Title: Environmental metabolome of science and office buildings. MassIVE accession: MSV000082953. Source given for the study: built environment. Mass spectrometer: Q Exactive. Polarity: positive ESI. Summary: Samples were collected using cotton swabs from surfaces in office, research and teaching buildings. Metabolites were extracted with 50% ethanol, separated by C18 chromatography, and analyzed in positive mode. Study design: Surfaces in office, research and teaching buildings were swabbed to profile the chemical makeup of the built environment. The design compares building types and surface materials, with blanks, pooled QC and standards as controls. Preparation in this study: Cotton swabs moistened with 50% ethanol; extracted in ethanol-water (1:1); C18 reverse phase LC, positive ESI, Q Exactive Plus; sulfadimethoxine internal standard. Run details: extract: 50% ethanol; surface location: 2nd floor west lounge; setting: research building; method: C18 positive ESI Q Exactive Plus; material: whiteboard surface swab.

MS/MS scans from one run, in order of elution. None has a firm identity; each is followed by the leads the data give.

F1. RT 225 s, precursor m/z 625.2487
strong (>30%): 181.049 [C9H9O4+]
medium (5-30%): 182.053 199.060 [C9H11O5+] 265.143 [C15H21O4+] 343.102 [C15H19O9+]
weak (<5%): 85.028 87.044 140.047 155.070 193.086 247.132 325.091 [C15H17O8+]
What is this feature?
[M+H]+ of C30H40O14; a weak lead is COc1cc(C(=O)OCC2OC(OC3CC4(C)COC(C)(C3)C4(O)C=CC(C)=CC(=O)O)C(O)C(O)C2O)cc(OC)c1O or something close to it. Likely class: Tannins. Estimated probability 0.64.
Possible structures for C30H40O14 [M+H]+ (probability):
- COc1cc(C(=O)OCC2OC(OC3CC4(C)COC(C)(C3)C4(O)C=CC(C)=CC(=O)O)C(O)C(O)C2O)cc(OC)c1O (0.64)
- something else (0.36)

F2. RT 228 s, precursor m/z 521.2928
strong (>30%): 87.044 [C4H7O2+] 89.060 [C4H9O2+] 90.019 133.086 [C6H13O3+]
medium (5-30%): 72.057 73.028 [C3H5O2+] 73.065 [C4H9O+] 88.052 103.075 [C5H11O2+] 117.091 [C6H13O2+] 131.070 [C6H11O3+] 177.112 [C8H17O4+] 178.071 211.169 [C13H23O2+] 221.138 [C10H21O5+] 222.097 266.123 370.243 504.265
weak (<5%): 59.049 [C3H7O+] 238.164 282.191
What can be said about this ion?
Tentative composition C23H46NaO11+. Likely class: Organooxygen compounds. Another ion of the same compound would help confirm this. Estimated probability 0.88.

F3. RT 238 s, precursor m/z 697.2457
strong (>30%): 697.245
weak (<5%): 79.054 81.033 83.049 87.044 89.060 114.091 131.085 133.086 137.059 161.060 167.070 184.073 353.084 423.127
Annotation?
By mass alone: 133.086 C6H13O3+, 131.085 C10H11+, 114.091 C6H12NO+, 89.060 C4H9O2+, 87.044 C4H7O2+, 83.049 C5H7O+, 81.033 C5H5O+, 79.054 C6H7+. Ranked ion formulas (unconfirmed): C31H41N2O16+ (100% of fragment height). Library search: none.

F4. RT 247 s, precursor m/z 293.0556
strong (>30%): 293.056 [precursor]
medium (5-30%): 265.061 [C15H9N2O3+]
weak (<5%): 71.049 99.044 99.080 107.086 121.101 123.080 125.096 127.075 127.112 147.117 149.096 155.107 165.127 189.127 193.159 237.066 [C14H9N2O2+] 266.064 275.045 275.130 275.201
Best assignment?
Tentative composition C16H9N2O4+. Estimated probability 0.57.

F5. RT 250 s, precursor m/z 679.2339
strong (>30%): 679.234 [precursor]
medium (5-30%): 87.044 [C4H7O2+] 89.060 [C4H9O2+] 103.039 [C4H7O3+] 133.086 [C6H13O3+]
weak (<5%): 59.049 [C3H7O+] 73.029 [C3H5O2+] 79.054 [C6H7+] 81.034 [C5H5O+] 83.049 [C5H7O+] 95.049 [C6H7O+] 101.060 [C5H9O2+] 103.075 [C5H11O2+] 114.091 117.054 [C5H9O3+] 131.070 [C6H11O3+] 131.085 [C10H11+] 137.060 [C8H9O2+] 147.065 [C6H11O4+] 147.101 [C7H15O3+] 175.096 [C8H15O4+] 177.112 [C8H17O4+]
Best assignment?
Ion C34H40NaO13+, likely [M+Na]+ of C34H40O13; structure open. Another ion of the same compound would help confirm this. Estimated probability 0.78.

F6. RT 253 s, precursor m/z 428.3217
strong (>30%): 59.049 [C3H7O+] 89.060 [C4H9O2+] 103.075 [C5H11O2+] 133.086 [C6H13O3+] 161.117 [C8H17O3+]
medium (5-30%): 87.044 [C4H7O2+] 97.101 [C7H13+] 101.060 [C5H9O2+] 103.039 [C4H7O3+] 117.091 [C6H13O2+] 125.096 [C8H13O+] 139.075 [C8H11O2+] 167.070 [C9H11O3+] 189.112 [C9H17O4+] 191.128 [C9H19O4+] 219.159 [C11H23O4+] 227.128 [C12H19O4+] 411.298
weak (<5%): 73.028 [C3H5O2+] 107.085 [C8H11+] 175.133 [C9H19O3+] 245.139
What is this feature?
Tentative composition C20H46NO8+. The call may need more than this one scan. Estimated probability 0.56.

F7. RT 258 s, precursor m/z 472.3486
strong (>30%): 89.060 [C4H9O2+]
medium (5-30%): 59.049 [C3H7O+] 87.044 [C4H7O2+] 117.091 [C6H13O2+] 133.086 [C6H13O3+] 147.102 [C7H15O3+] 177.112 [C8H17O4+] 205.143 [C10H21O4+]
weak (<5%): 73.029 90.063 101.060 103.039 103.075 107.070 129.091 130.086 131.070 235.154 455.325
Best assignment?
Ion C22H50NO9+, likely [M+NH4]+ of C22H46O9; structure open. Likely class: Organooxygen compounds. Estimated probability 0.75.
Possible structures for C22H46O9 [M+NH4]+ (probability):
- CC(CO)OCC(C)OCC(C)OCC(C)OCC(C)OCC(C)OCCOCCO (in silico) (0.14)
- something else (0.86)

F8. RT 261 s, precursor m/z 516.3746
strong (>30%): 89.060 [C4H9O2+] 133.086 [C6H13O3+]
medium (5-30%): 59.049 [C3H7O+] 87.044 [C4H7O2+] 191.128 [C9H19O4+]
weak (<5%): 73.028 101.060 103.039 103.075 [C5H11O2+] 117.091 [C6H13O2+] 131.070 134.089 177.112 [C8H17O4+] 221.138 249.170 [C12H25O5+] 499.354
What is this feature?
Tentative composition C24H54NO10+. Likely class: Organooxygen compounds. Estimated probability 0.75.
Possible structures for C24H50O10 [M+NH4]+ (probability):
- CC(CO)OCC(C)OCC(C)OCC(C)OCC(C)OCC(C)OCCOCCOCCO (in silico) (0.15)
- something else (0.85)

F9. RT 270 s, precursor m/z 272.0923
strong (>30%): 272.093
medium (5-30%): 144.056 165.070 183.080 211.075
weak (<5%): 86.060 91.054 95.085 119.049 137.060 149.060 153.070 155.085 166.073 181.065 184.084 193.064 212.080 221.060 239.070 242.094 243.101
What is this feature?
By mass alone: 155.085 C12H11+, 144.056 C8H6N3+, 137.060 C8H9O2+, 91.054 C7H7+, 86.060 C4H8NO+. Ranked ion formulas (unconfirmed): C15H14NO4+ (71% of fragment height). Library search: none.

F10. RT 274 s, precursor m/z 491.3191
strong (>30%): 491.319 [precursor]
weak (<5%): 59.049 [C3H7O+] 93.070 [C7H9+] 99.044 [C5H7O2+] 107.085 [C8H11+] 109.065 [C7H9O+] 111.080 [C7H11O+] 123.080 [C8H11O+] 125.096 [C8H13O+] 137.060 [C8H9O2+] 165.091 [C10H13O2+] 167.070 [C9H11O3+] 191.105 213.112 [C11H17O4+] 225.109 227.128 [C12H19O4+] 233.115 289.141 335.182 433.219 445.279 473.247
Annotation?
Ion C23H48NaO9+, likely [M+Na]+ of C23H48O9; structure open. Likely class: Organooxygen compounds. Another ion of the same compound would help confirm this. Estimated probability 0.91.

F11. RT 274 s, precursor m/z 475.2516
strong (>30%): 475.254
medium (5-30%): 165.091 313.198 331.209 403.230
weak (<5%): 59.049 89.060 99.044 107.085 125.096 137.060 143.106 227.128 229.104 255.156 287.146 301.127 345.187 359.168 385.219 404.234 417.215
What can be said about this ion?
Losses from the precursor: C6H10O5 to 313.198. By mass alone: 143.106 C8H15O2+, 137.060 C8H9O2+, 125.096 C8H13O+, 107.085 C8H11+, 99.044 C5H7O2+, 89.060 C4H9O2+, 59.049 C3H7O+. Ranked ion formulas (unconfirmed): C27H39O5S+ (89% of fragment height). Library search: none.

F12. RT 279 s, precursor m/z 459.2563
strong (>30%): 459.258 [precursor]
medium (5-30%): 59.049 [C3H7O+] 89.060 [C4H9O2+] 97.101 [C7H13+] 99.044 [C5H7O2+] 107.086 [C8H11+] 109.101 [C8H13+] 125.096 [C8H13O+] 133.101 [C10H13+] 151.112 [C10H15O+] 161.096 [C11H13O+] 189.112 [C9H17O4+] 227.127 [C12H19O4+] 261.042 317.067 387.235 [C18H36NaO7+]
weak (<5%): 71.049 [C4H7O+] 81.070 [C6H9+] 83.085 [C6H11+] 215.127 [C11H19O4+] 271.154 [C14H23O5+] 299.057
Which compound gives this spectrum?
Tentative composition C21H40NaO9+. May be an in-source fragment. Estimated probability 0.66.

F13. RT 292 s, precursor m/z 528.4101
strong (>30%): 59.049 [C3H7O+] 117.091 [C6H13O2+]
medium (5-30%): 57.034 [C3H5O+] 103.075 [C5H11O2+] 131.070 [C6H11O3+] 175.133 [C9H19O3+] 203.091 [C9H15O5+] 233.174 [C12H25O4+]
weak (<5%): 73.028 [C3H5O2+] 87.044 89.060 [C4H9O2+] 97.065 99.044 99.081 101.060 107.086 115.075 [C6H11O2+] 125.096 161.117 189.112 261.133 [C12H21O6+] 483.352 [C24H51O9+]
Identity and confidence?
Ion C26H58NO9+, likely [M+NH4]+ of C26H54O9; structure open. Likely class: Organooxygen compounds. Estimated probability 0.90.
Possible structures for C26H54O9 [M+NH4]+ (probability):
- CCOC(C)COC(C)COC(C)COC(C)COC(C)COC(C)COC(C)COC(C)CO (0.35)
- CCOCC(C)OCC(C)OCC(C)OCC(C)OCC(C)OCC(C)OCC(C)OCC(C)O (0.19)
- something else (0.46)

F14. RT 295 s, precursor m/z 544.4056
strong (>30%): 59.049 [C3H7O+] 103.075 [C5H11O2+] 161.117 [C8H17O3+]
medium (5-30%): 73.028 [C3H5O2+] 87.044 [C4H7O2+] 89.060 [C4H9O2+] 101.060 [C5H9O2+] 117.091 [C6H13O2+] 133.086 [C6H13O3+] 175.133 [C9H19O3+] 219.159 [C11H23O4+]
weak (<5%): 57.034 99.044 103.039 104.079 115.075 [C6H11O2+] 125.096 131.071 143.107 191.127 233.174 527.378 [C26H55O10+]
What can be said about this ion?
Ion C26H58NO10+, likely [M+NH4]+ of C26H54O10; structure open. Estimated probability 0.78.
Possible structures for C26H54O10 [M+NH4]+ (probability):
- CC(O)COC(C)COC(C)COC(C)COC(C)COC(C)COC(C)COC(C)COCCO (in silico) (0.13)
- CC(CO)OCC(C)OCC(C)OCC(C)OCC(C)OCC(C)OCC(C)OCC(C)OCCO (in silico) (0.07)
- something else (0.80)

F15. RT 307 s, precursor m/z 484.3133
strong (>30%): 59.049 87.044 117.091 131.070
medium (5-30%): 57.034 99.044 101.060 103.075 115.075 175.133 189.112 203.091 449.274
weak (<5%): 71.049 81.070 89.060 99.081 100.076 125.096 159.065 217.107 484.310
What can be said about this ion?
By mass alone: 131.070 C6H11O3+, 117.091 C6H13O2+, 115.075 C6H11O2+, 103.075 C5H11O2+, 101.060 C5H9O2+, 99.044 C5H7O2+, 87.044 C4H7O2+, 59.049 C3H7O+, 57.034 C3H5O+. Formula: undetermined. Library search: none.
